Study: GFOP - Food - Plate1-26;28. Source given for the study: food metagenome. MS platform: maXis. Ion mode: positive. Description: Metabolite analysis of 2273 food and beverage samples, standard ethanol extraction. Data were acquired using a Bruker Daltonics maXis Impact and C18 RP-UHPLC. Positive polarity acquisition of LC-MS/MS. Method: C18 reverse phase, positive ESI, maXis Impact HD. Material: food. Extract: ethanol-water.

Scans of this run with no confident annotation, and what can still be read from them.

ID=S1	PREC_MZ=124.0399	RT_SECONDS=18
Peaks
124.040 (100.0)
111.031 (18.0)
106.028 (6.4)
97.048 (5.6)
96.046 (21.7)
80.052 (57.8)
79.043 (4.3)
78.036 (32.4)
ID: Best ion formula, uncertain: C6H6NO2+. May be an in-source fragment.

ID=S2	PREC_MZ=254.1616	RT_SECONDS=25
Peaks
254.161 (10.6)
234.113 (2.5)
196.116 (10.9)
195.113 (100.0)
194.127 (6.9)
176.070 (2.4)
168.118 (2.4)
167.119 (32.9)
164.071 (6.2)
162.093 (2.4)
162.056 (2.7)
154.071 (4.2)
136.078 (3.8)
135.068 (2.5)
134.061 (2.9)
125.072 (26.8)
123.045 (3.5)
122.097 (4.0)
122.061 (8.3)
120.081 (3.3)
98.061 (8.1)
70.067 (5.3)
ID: [M+H]+ of C11H19N5O2; a weak lead is Verpacamide A, NC(N)=NCCCC1NC(=O)C2CCCN2C1=O or something close to it. Estimated probability 0.67.
Annotated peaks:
- 98.061: C5H8NO+
- 122.061: C7H8NO+
- 125.072: C6H9N2O+
- 164.071: C9H10NO2+ (C2H10N4 lost)
- 167.119: C9H15N2O+ (C2H5N3O lost)
- 195.113: C10H15N2O2+ (CH5N3 lost)
- 254.161: C11H20N5O2+ (precursor)
Structure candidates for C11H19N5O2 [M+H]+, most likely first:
- Verpacamide A, NC(N)=NCCCC1NC(=O)C2CCCN2C1=O (67%)
- not listed (33%)

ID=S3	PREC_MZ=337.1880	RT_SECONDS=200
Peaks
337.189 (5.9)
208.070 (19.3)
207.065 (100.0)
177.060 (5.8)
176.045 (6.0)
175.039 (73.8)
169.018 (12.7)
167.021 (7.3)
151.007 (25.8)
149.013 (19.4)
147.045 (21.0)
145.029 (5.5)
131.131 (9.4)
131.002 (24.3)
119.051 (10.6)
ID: Tentatively Sinapoylagmatine, COc1cc(C=CC(=O)NCCCCN=C(N)N)cc(OC)c1O (C16H24N4O4, [M+H]+). Class: Cinnamic acids and derivatives. Estimated probability 0.63.
Annotated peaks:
- 119.051: C8H7O+
- 145.029: C9H5O2+
- 147.045: C9H7O2+
- 167.021: C5H3N4O3+
- 175.039: C10H7O3+
- 207.065: C11H11O4+
- 337.189: C16H25N4O4+ (precursor)
Structure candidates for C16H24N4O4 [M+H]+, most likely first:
- Sinapoylagmatine, COc1cc(C=CC(=O)NCCCCN=C(N)N)cc(OC)c1O (63%)
- not listed (37%)

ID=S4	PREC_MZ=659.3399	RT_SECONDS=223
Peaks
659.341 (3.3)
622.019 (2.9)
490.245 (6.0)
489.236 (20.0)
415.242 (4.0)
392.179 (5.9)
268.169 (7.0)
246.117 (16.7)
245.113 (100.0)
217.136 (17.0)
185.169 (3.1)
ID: [M+H]+ of C32H46N6O9; probably CC(NC(=O)C(N)C(C)C)C(=O)N1CCCC1C(=O)NC(Cc1ccccc1)C(=O)N1CCCC1C(=O)NC(CCC(=O)O)C(=O)O or a near isomer. Class: Carboxylic acids and derivatives. Estimated probability 0.79.
Annotated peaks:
- 245.113: C10H17N2O5+
- 392.179: C14H26N5O8+
- 489.236: C24H33N4O7+
- 490.245: C26H36NO8+
- 659.341: C32H47N6O9+ (precursor)
Structure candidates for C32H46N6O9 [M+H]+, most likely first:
- CC(NC(=O)C(N)C(C)C)C(=O)N1CCCC1C(=O)NC(Cc1ccccc1)C(=O)N1CCCC1C(=O)NC(CCC(=O)O)C(=O)O (79%)
- not listed (21%)

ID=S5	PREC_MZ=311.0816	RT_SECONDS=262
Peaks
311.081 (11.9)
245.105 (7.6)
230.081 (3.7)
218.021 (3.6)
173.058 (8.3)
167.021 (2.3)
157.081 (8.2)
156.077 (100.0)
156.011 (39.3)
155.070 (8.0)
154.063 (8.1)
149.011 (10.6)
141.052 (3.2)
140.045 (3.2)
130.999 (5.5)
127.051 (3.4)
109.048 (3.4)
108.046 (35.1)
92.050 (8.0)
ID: [M+H]+ of C12H14N4O4S, probably Sulfadimethoxine, COc1cc(NS(=O)(=O)c2ccc(N)cc2)nc(OC)n1. Class: Benzene and substituted derivatives. Estimated probability 0.78.
Annotated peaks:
- 92.050: C6H6N+ (piece *c1ccc(N)cc1)
- 156.011: C6H6NO2S+ (piece *S(=O)(=O)c1ccc(N)cc1)
- 156.077: C6H10N3O2+ (piece *Nc1cc(OC)nc(OC)n1)
- 245.105: C12H13N4O2+ (H2O2S lost)
- 311.081: C12H15N4O4S+ (precursor)
Structure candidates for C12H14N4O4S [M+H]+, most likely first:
- Sulfadimethoxine, COc1cc(NS(=O)(=O)c2ccc(N)cc2)nc(OC)n1 (78%)
- sulphamoprine, COc1cc(OC)nc(NS(=O)(=O)c2ccc(N)cc2)n1 (9%)
- Sulfadoxine, COc1ncnc(NS(=O)(=O)c2ccc(N)cc2)c1OC (5%)
- not listed (8%)

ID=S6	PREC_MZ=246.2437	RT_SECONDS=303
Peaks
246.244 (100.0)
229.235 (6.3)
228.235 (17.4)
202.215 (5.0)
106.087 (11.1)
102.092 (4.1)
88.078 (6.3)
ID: The ion is C14H32NO2+. A better scan would help confirm this.

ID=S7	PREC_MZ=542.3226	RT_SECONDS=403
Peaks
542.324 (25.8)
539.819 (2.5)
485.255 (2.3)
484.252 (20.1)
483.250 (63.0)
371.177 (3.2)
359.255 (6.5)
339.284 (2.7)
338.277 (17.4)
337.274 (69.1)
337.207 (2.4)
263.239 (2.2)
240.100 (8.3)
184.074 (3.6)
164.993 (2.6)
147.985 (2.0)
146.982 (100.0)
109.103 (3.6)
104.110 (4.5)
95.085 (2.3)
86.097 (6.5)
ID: Likely formula C26H50NO7P ([M+Na]+, ion C26H50NNaO7P+). Estimated probability 1.00.
Annotated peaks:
- 86.097: C5H12N+
- 146.982: C2H5NaO4P+
- 337.274: C21H37O3+
- 483.250: C23H41NaO7P+ (C3H9N lost)
- 542.324: C26H50NNaO7P+ (precursor)

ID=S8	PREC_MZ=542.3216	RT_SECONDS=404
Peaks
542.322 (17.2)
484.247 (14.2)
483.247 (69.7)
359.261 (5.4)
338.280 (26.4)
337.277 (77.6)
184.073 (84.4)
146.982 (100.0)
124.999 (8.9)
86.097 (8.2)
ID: Likely formula C26H50NO7P ([M+Na]+, ion C26H50NNaO7P+). Class: Glycerophospholipids. Estimated probability 0.86.
Annotated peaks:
- 86.097: C5H12N+
- 146.982: C2H5NaO4P+
- 542.322: C26H50NNaO7P+ (precursor)

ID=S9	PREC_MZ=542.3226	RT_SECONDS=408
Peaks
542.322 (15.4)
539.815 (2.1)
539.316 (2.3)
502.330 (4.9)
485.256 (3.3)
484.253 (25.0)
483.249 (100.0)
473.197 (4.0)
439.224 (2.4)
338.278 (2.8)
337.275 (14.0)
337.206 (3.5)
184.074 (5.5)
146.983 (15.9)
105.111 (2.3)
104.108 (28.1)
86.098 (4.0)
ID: Probably LPC 18:2, C26H50NO7P, as [M+Na]+. A better scan would help confirm this. Estimated probability 0.76.
Annotated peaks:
- 104.108: C5H14NO+
- 146.983: C2H5NaO4P+
- 337.275: C21H37O3+
- 483.249: C23H41NaO7P+ (C3H9N lost)

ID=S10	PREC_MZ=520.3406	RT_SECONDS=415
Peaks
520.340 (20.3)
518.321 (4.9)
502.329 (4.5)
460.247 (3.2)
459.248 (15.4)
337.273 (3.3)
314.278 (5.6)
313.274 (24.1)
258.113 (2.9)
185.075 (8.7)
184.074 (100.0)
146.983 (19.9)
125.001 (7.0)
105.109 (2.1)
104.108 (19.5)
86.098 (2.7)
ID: Best ion formula, uncertain: C26H51NO7P+. The call may need more than this one scan. Estimated probability 0.63.
Annotated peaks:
- 104.108: C5H14NO+
- 184.074: C5H15NO4P+
- 313.274: C19H37O3+
- 520.340: C26H51NO7P+ (precursor)

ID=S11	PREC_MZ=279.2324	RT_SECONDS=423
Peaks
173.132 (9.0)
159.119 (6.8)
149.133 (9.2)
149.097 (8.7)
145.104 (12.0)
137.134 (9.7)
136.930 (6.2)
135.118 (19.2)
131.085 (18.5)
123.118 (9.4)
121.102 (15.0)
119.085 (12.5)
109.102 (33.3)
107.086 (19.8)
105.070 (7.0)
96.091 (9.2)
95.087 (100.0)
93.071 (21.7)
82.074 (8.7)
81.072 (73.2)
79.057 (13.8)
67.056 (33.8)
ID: The ion is C18H31O2+. A better scan would help confirm this. Much of the strong signal is not assigned to this ion.

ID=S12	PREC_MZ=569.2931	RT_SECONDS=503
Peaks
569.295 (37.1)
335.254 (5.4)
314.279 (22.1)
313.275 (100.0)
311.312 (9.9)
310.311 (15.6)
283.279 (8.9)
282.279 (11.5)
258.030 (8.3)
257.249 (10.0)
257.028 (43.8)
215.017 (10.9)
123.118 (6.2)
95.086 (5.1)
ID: Best ion formula, uncertain: C27H46NaO11+. Estimated probability 0.54.
Annotated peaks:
- 95.086: C7H11+
- 123.118: C9H15+
- 215.017: C6H8NaO7+
- 257.028: C8H10NaO8+
- 257.249: C16H33O2+
- 313.275: C19H37O3+
- 569.295: C27H46NaO11+ (precursor)
Structure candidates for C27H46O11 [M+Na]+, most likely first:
- CCCCCCCCCCCCCCCC(=O)OCC(O)COC(=O)C(OC(C)=O)C(OC(C)=O)C(=O)O (33%)
- CCCCCCCCCCCCCCCC(=O)OCC(CO)OC(=O)C(OC(C)=O)C(OC(C)=O)C(=O)O (7%)
- not listed (60%)

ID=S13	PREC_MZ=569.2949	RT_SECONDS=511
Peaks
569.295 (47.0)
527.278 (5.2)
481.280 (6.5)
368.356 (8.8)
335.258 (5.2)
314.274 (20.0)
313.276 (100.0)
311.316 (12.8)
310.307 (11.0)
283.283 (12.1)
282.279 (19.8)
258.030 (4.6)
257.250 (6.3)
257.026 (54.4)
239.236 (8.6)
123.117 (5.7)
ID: The ion is C27H46NaO11+. A better scan would help confirm this.

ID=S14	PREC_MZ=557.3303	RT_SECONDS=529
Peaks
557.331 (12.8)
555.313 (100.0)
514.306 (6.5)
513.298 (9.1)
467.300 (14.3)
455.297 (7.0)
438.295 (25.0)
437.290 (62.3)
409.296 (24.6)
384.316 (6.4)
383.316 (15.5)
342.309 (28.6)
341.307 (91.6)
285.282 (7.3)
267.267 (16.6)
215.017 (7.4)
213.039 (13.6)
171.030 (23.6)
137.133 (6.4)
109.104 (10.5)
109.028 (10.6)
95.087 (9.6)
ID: Fragments with one fitting formula: 171.030 C7H7O5+, 137.133 C10H17+.

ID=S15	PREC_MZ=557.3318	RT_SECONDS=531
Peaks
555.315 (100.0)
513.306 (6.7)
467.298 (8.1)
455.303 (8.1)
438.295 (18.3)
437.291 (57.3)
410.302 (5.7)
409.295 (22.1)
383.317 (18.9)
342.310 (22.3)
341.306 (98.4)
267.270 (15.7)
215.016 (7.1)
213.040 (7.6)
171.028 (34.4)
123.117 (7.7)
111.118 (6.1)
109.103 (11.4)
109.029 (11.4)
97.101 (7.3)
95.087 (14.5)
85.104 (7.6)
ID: Likely formula C29H48O10 ([M+H]+, ion C29H49O10+). Estimated probability 0.84.
Annotated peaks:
- 97.101: C7H13+
- 109.029: C6H5O2+
- 111.118: C8H15+
- 123.117: C9H15+
- 213.040: C9H9O6+
- 267.270: C18H35O+
- 341.306: C21H41O3+
- 383.317: C23H43O4+
- 409.295: C24H41O5+
- 437.291: C25H41O6+
- 455.303: C25H43O7+
- 513.306: C27H45O9+ (C2H4O lost)
Structure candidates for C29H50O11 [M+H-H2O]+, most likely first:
- CCCCCCCCCCCCCCCCCC(=O)OCC(O)COC(=O)C(OC(C)=O)C(OC(C)=O)C(=O)O (8%)
- CCCCCCCCCCCCCCCCCC(=O)OCC(CO)OC(=O)C(OC(C)=O)C(OC(C)=O)C(=O)O (4%)
- not listed (88%)

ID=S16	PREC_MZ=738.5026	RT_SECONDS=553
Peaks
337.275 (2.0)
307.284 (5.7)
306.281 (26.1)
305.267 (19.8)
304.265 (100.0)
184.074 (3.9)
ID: Tentatively the lipid PE 34:2 (C39H74NO8P, [M+Na]+). Another ion of the same compound would help confirm this. Estimated probability 0.58.
Annotated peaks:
- 304.265: C20H34NO+
- 306.281: C20H36NO+

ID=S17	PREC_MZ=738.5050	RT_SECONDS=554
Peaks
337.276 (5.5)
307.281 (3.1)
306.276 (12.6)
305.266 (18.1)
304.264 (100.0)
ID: [M+H]+ of C41H72NO8P; a weak lead is LNAPE 36:5|LNAPE 18:2/N-18:3, CCC=CCC=CCC=CCCCCCCCC(=O)NCCOP(=O)(O)OCC(O)COC(=O)CCCCCCCC=CCC=CCCCCC or something close to it. Class: Glycerophospholipids. Estimated probability 0.65.
Annotated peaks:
- 304.264: C20H34NO+
- 337.276: C21H37O3+
Structure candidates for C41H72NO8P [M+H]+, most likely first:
- LNAPE 36:5|LNAPE 18:2/N-18:3, CCC=CCC=CCC=CCCCCCCCC(=O)NCCOP(=O)(O)OCC(O)COC(=O)CCCCCCCC=CCC=CCCCCC (65%)
- not listed (35%)

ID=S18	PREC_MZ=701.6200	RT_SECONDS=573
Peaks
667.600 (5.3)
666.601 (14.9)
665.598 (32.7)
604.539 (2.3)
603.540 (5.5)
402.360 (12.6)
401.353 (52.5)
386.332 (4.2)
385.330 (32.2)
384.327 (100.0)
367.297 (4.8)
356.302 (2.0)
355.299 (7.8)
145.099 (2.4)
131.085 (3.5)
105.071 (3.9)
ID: Best ion formula, uncertain: C44H81N2O4+. Class: Fatty Acyls. Estimated probability 0.67.
Annotated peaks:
- 367.297: C21H39N2O3+
- 384.327: C26H42NO+
- 401.353: C26H45N2O+
- 665.598: C44H77N2O2+ (2 H2O lost)
Structure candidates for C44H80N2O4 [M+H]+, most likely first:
- CCCCCCC(O)CCCCCCCCCCC(=O)NCc1cccc(CNC(=O)CCCCCCCCCCC(O)CCCCCC)c1 (28%)
- CCCCCCC(O)CCCCCCCCCCC(=O)NCc1ccc(CNC(=O)CCCCCCCCCCC(O)CCCCCC)cc1 (17%)
- CCCCCCCC(O)CCCCCCCCCC(=O)NCc1cccc(CNC(=O)CCCCCCCCCC(O)CCCCCCC)c1 (3%)
- not listed (52%)

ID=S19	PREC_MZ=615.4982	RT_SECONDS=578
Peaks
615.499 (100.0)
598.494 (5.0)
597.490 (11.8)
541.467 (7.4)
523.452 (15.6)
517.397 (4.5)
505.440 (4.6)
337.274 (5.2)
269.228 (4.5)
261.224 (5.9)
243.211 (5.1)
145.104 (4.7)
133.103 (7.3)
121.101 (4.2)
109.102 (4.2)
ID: Likely formula C39H66O5 ([M+H]+, ion C39H67O5+). Estimated probability 0.73.
Annotated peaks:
- 109.102: C8H13+
- 243.211: C18H27+
- 269.228: C20H29+
- 337.274: C21H37O3+
- 523.452: C36H59O2+ (C3H8O3 lost)
- 597.490: C39H65O4+ (H2O lost)
- 615.499: C39H67O5+ (precursor)

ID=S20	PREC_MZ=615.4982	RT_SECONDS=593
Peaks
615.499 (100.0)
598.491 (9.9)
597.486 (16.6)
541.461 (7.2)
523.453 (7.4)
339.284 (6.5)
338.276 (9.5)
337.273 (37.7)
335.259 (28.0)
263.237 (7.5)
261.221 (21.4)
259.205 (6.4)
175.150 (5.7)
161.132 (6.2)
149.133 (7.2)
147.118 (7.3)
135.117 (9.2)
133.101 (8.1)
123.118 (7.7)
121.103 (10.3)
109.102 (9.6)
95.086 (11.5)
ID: The ion is C39H67O5+. Class: Glycerolipids. Estimated probability 1.00.
Annotated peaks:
- 95.086: C7H11+
- 109.102: C8H13+
- 133.101: C10H13+
- 135.117: C10H15+
- 147.118: C11H15+
- 149.133: C11H17+
- 161.132: C12H17+
- 175.150: C13H19+
- 259.205: C18H27O+
- 261.221: C18H29O+
- 263.237: C18H31O+
- 335.259: C21H35O3+
- 523.453: C36H59O2+ (C3H8O3 lost)
- 615.499: C39H67O5+ (precursor)

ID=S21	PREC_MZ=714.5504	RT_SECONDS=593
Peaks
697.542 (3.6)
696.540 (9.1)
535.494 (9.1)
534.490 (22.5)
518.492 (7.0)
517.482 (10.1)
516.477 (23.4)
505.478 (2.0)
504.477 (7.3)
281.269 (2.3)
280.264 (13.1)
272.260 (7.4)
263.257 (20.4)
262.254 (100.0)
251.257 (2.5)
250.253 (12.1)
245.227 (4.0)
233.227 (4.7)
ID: Tentatively the lipid HexCer 34:2;O3 (C40H75NO9, [M+H]+). Estimated probability 0.53.
Annotated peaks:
- 233.227: C17H29+
- 245.227: C18H29+
- 250.253: C17H32N+
- 262.254: C18H32N+
- 272.260: C16H34NO2+
- 280.264: C18H34NO+
- 504.477: C33H62NO2+
- 534.490: C34H64NO3+
- 696.540: C40H74NO8+ (H2O lost)

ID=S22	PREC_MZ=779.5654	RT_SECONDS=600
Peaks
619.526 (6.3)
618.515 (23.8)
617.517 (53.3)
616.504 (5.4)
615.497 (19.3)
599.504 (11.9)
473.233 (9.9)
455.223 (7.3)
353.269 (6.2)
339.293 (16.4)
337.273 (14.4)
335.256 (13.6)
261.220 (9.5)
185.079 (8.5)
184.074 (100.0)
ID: Best ion formula, uncertain: C42H81N2NaO7P+. Another ion of the same compound would help confirm this. Estimated probability 0.61.
Annotated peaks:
- 261.220: C16H30NaO+
- 337.273: C19H38NaO3+
